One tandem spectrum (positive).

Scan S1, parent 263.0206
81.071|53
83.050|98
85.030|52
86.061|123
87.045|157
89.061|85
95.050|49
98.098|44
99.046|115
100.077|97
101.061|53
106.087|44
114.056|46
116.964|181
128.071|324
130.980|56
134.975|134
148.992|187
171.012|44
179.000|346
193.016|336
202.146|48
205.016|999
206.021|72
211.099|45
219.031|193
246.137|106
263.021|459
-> Mass differences fit CO2 to 219.031, C6H10O4 to 116.964. No confident formula. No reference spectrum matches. Elutes at 0.6 min.

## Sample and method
Listed for the study as a whole: Homo sapiens, environmental samples
MS platform: Orbitrap (Q-Exactive)
Study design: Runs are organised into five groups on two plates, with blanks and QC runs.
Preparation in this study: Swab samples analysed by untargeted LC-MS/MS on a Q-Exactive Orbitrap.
Run details: material: swab
